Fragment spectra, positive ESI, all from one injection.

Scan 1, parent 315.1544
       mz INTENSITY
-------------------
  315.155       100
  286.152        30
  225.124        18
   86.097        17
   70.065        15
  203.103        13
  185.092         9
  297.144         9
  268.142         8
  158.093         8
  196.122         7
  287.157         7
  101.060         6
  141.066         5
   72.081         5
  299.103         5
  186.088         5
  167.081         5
Best ion formula, uncertain: C14H23N2O6+. It comes off at 0.7 min.
Peaks:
  70.065 C4H8N+
  72.081 C4H10N+
  86.097 C5H12N+
  101.060 C5H9O2+
  141.066 C6H9N2O2+
  167.081 C8H11N2O2+
  185.092 C8H13N2O3+
  196.122 C10H16N2O2+•
  203.103 C8H15N2O4+
  225.124 C11H17N2O3+ (loss of C3H6O3)
  268.142 C13H20N2O4+•
  286.152 C13H22N2O5+•
  297.144 C14H21N2O5+ (loss of H2O)
  315.155 C14H23N2O6+ precursor

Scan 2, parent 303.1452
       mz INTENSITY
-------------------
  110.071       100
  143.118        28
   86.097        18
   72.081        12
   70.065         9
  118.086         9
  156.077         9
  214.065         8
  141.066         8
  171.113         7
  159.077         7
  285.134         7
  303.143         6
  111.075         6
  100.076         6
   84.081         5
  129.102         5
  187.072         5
[M+H]+ of C15H18N4O3; a weak lead is Histidinyl-Phenylalanine, NC(Cc1cnc[nH]1)C(=O)NC(Cc1ccccc1)C(=O)O or something close to it. Class: Carboxylic acids and derivatives. It comes off at 0.4 min.
Peaks:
  70.065 C4H8N+
  72.081 C4H10N+
  84.081 C5H10N+
  86.097 C5H12N+
  100.076 C5H10NO+
  110.071 C5H8N3+
  118.086 C5H12NO2+
  129.102 C6H13N2O+
  141.066 C6H9N2O2+
  143.118 C7H15N2O+
  156.077 C6H10N3O2+
  159.077 C6H11N2O3+
  171.113 C8H15N2O2+
  303.143 C15H19N4O3+ precursor
Possible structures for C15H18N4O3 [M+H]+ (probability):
  Histidinyl-Phenylalanine, NC(Cc1cnc[nH]1)C(=O)NC(Cc1ccccc1)C(=O)O, p=14%
  Phe-his, NC(Cc1ccccc1)C(=O)NC(Cc1cnc[nH]1)C(=O)O, p=6%
  none of these, p=80%

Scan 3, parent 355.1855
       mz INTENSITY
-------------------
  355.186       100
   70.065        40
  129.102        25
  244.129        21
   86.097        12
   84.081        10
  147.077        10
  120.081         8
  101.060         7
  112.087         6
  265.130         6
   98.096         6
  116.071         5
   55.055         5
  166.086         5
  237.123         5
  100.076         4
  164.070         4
Fragments with one fitting formula: 147.077 C5H11N2O3+, 129.102 C6H13N2O+, 120.081 C8H10N+, 116.071 C5H10NO2+, 112.087 C5H10N3+, 101.060 C5H9O2+, 100.076 C5H10NO+, 98.096 C6H12N+, 86.097 C5H12N+, 84.081 C5H10N+, 70.065 C4H8N+, 55.055 C4H7+. Possible markers: 120.081 (phenylalanine immonium), 86.097 (leucine or isoleucine immonium), 84.081 (lysine or pipecolate immonium). It comes off at 0.6 min.
